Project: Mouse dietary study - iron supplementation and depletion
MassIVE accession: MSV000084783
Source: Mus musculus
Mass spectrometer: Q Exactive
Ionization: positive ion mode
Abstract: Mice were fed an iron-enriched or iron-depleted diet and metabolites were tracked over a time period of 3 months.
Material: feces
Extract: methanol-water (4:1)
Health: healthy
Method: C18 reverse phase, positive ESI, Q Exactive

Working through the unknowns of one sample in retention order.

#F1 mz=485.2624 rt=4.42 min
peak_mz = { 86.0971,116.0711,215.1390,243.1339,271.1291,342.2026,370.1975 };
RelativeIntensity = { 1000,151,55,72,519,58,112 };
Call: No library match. Formula: undetermined. Low-mass fragments fit 116.0711 C5H10NO2+, 86.0971 C5H12N+. Possible markers: 86.0971 (leucine or isoleucine immonium).

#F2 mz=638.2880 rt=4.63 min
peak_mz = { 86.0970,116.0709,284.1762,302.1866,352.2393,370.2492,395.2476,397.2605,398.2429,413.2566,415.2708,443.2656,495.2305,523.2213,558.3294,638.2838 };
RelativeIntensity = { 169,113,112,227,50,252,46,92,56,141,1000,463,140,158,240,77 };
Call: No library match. Formula: undetermined. Low-mass fragments fit 116.0709 C5H10NO2+, 86.0970 C5H12N+. Possible markers: 86.0970 (leucine or isoleucine immonium).

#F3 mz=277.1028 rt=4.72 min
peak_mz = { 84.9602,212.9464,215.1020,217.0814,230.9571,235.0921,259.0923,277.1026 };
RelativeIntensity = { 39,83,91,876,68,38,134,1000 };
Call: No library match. Tentative formulas, best first: C12H22O3PS+ (64% of fragment height). Losses from the precursor: H2O to 259.0923, C2H4O2 to 217.0814.

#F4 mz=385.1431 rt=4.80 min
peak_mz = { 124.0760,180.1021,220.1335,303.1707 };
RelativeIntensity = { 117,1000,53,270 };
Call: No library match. Tentative formulas, best first: C17H25N2O6S+ (95% of fragment height). If right, neutral C17H24N2O6S, [M+H]+. Assuming C17H25N2O6S+: assigned ions: 303.1707 C17H23N2O3+, 220.1335 C13H18NO2+, 180.1021 C10H14NO2+, 124.0760 C7H10NO+.

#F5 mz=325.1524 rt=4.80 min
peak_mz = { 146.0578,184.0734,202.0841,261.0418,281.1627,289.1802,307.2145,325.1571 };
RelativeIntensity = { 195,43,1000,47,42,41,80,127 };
annotation = ["C7H9NNaO+","C10H11NNaO+","C10H13NNaO2+","","C16H22N2NaO+","","","precursor"]
Call: Ion formula probably C17H22N2NaO3+. This scan alone may not settle the call. (p = 0.73)

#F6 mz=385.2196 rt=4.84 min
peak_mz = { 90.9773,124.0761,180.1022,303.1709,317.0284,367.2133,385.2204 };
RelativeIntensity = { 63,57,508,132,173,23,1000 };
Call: Composition C18H34NaO7+; not identified further. This ion alone may not settle the call.

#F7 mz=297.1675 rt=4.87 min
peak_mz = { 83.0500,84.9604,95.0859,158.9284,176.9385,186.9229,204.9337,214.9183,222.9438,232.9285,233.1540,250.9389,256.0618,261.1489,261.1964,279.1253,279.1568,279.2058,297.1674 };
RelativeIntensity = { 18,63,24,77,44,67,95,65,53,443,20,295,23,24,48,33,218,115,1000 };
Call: Likely inorganic or metal-containing ion. (p = 0.80)

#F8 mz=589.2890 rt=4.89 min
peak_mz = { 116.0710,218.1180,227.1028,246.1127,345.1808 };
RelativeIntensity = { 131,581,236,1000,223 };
annotation = ["C5H10NO2+","C13H16NO2+","C10H15N2O4+","C14H16NO3+","C19H25N2O4+"]
Call: Ion formula probably C29H41N4O9+. (p = 0.69)
